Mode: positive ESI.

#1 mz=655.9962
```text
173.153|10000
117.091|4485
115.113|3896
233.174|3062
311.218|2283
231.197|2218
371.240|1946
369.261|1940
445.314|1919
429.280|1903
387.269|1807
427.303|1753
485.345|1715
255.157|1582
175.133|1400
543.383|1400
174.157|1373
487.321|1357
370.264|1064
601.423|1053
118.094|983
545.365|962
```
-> Low-mass fragments fit 117.091 C6H13O2+, 115.113 C7H15O+. Observed at 8.8 min.

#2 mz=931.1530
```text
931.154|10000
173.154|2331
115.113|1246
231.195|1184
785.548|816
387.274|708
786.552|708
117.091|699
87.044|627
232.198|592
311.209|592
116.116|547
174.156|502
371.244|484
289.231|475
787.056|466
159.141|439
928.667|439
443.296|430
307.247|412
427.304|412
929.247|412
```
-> Low-mass fragments fit 117.091 C6H13O2+, 115.113 C7H15O+, 87.044 C4H7O2+. Observed at 9.4 min.

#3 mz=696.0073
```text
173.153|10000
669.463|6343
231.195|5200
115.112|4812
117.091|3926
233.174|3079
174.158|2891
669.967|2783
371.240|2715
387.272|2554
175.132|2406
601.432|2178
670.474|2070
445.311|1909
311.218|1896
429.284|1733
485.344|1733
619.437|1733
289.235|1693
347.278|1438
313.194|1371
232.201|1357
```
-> Low-mass fragments fit 115.112 C7H15O+. Observed at 8.9 min.

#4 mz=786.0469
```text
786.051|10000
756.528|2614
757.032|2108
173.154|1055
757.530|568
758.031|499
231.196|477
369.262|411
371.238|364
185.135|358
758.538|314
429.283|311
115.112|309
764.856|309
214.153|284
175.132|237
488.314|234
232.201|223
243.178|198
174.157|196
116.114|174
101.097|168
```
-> Low-mass fragments fit 101.097 C6H13O+. Observed at 9.4 min.

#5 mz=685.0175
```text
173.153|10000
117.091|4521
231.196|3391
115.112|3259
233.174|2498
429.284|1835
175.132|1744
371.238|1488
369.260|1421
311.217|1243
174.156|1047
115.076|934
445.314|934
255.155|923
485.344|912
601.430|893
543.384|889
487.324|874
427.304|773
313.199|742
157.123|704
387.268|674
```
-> Low-mass fragments fit 115.112 C7H15O+, 115.076 C6H11O2+. Observed at 8.9 min.

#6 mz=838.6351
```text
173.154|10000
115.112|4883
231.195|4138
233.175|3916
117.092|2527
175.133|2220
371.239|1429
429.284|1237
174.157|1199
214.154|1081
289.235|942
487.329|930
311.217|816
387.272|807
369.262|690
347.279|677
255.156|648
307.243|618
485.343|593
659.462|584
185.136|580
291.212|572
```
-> Low-mass fragments fit 117.092 C6H13O2+, 115.112 C7H15O+. Observed at 9.8 min.

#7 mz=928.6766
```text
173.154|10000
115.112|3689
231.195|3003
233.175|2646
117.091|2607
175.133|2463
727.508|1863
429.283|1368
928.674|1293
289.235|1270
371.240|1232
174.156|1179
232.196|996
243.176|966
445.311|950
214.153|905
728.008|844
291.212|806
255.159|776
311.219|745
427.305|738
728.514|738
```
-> Low-mass fragments fit 117.091 C6H13O2+, 115.112 C7H15O+. Observed at 9.2 min.

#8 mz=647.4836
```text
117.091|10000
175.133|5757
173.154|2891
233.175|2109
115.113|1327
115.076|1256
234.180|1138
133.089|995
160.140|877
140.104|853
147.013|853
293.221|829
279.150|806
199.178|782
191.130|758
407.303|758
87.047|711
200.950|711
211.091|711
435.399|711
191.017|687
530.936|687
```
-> Low-mass fragments fit 117.091 C6H13O2+, 115.076 C6H11O2+. Observed at 8.8 min.

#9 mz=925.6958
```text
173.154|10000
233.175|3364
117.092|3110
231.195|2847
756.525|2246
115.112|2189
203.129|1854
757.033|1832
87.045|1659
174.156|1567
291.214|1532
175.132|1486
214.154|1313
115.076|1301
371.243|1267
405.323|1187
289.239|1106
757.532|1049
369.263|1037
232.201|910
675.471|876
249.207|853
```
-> Low-mass fragments fit 117.092 C6H13O2+, 115.112 C7H15O+, 115.076 C6H11O2+, 87.045 C4H7O2+. Observed at 9.3 min.

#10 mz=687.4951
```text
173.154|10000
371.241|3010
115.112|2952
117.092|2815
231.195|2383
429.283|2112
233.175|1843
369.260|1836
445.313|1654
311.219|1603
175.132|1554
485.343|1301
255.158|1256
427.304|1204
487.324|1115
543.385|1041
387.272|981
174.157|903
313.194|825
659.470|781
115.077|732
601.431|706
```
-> Low-mass fragments fit 117.092 C6H13O2+, 115.112 C7H15O+. Observed at 8.9 min.

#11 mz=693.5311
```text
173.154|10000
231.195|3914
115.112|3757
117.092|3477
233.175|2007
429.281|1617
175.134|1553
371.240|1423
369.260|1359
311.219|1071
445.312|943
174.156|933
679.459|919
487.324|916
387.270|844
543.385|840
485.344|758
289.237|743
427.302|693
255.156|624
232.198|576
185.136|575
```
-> Low-mass fragments fit 117.092 C6H13O2+, 115.112 C7H15O+. Observed at 8.9 min.

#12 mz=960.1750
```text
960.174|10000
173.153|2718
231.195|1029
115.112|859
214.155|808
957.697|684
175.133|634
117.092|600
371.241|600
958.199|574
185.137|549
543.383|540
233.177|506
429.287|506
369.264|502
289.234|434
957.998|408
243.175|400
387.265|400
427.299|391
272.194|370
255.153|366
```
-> Low-mass fragments fit 115.112 C7H15O+. Observed at 9.6 min.

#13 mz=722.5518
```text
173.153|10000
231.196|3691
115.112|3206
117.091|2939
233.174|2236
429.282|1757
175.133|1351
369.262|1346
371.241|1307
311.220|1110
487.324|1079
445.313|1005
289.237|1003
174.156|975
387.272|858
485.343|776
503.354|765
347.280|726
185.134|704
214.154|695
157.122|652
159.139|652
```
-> Low-mass fragments fit 159.139 C9H19O2+, 117.091 C6H13O2+, 115.112 C7H15O+. Observed at 9.1 min.

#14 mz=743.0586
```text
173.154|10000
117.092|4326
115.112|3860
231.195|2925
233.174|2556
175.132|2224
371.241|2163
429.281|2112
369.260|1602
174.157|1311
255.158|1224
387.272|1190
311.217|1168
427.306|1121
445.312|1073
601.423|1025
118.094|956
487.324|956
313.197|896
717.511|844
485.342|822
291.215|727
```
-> Low-mass fragments fit 117.092 C6H13O2+, 115.112 C7H15O+. Observed at 9.3 min.

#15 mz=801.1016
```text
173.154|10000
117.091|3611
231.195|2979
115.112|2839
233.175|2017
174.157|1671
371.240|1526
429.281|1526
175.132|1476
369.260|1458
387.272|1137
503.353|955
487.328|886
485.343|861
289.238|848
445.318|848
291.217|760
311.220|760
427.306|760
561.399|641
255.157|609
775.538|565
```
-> Low-mass fragments fit 115.112 C7H15O+. Observed at 9.6 min.

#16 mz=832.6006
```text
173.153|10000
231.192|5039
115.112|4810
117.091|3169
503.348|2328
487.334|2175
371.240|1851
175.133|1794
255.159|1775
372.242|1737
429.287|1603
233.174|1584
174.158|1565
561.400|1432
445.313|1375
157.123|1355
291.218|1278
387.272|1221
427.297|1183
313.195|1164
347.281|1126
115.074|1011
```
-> Low-mass fragments fit 157.123 C9H17O2+, 115.112 C7H15O+. Observed at 9.8 min.

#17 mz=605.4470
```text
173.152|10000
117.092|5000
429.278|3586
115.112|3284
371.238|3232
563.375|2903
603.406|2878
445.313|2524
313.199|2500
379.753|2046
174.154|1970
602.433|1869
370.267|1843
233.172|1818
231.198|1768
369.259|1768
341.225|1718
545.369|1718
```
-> Low-mass fragments fit 117.092 C6H13O2+, 115.112 C7H15O+. Observed at 8.9 min.

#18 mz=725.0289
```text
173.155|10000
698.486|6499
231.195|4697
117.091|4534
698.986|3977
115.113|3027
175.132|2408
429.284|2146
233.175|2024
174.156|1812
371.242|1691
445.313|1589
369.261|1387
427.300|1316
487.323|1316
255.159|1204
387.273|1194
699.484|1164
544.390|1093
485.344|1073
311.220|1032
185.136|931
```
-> Low-mass fragments fit 117.091 C6H13O2+. Observed at 9.0 min.

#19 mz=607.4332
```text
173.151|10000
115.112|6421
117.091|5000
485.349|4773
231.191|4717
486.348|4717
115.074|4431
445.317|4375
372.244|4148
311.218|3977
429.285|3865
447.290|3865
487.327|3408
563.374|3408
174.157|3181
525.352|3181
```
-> Ion formula probably C37H60NaO5+. Another ion of the same compound would help confirm this. Much of the strong signal is not assigned to this ion. Observed at 8.8 min.

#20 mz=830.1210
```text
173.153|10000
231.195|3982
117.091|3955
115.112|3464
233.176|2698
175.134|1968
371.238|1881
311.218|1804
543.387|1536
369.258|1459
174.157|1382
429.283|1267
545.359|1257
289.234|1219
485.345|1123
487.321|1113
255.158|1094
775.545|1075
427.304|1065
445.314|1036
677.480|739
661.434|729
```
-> No confident match or formula. Observed at 9.8 min.

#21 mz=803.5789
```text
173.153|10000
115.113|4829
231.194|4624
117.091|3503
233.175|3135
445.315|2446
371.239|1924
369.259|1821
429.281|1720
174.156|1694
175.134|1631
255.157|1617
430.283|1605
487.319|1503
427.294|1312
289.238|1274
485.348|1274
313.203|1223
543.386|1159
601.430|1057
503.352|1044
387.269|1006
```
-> Low-mass fragments fit 115.113 C7H15O+. Observed at 9.6 min.

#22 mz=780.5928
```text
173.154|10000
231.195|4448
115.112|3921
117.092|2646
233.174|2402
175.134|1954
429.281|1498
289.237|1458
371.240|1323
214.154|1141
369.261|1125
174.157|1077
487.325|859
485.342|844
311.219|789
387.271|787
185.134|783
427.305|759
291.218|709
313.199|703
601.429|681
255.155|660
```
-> Low-mass fragments fit 117.092 C6H13O2+, 115.112 C7H15O+. Observed at 9.4 min.

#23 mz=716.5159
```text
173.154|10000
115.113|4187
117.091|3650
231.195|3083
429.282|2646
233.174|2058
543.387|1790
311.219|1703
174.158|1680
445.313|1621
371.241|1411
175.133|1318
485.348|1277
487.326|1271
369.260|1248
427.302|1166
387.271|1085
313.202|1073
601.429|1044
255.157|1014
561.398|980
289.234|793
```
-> Low-mass fragments fit 115.113 C7H15O+. Observed at 9.1 min.

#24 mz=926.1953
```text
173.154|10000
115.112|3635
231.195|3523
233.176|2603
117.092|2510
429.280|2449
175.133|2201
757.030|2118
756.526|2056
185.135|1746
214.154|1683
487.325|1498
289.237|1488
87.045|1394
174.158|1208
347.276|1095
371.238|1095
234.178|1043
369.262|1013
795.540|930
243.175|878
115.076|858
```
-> Low-mass fragments fit 117.092 C6H13O2+, 87.045 C4H7O2+. Observed at 9.3 min.

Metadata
Sample origin: Homo sapiens
MS platform: maXis
Treatment: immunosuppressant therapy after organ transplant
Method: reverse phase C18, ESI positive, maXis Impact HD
Side: Left
Material: axilla skin swab
Clinical group: transplant recipients, chronic illness
Time: clinic visit
Extract: methanol 100%
Project: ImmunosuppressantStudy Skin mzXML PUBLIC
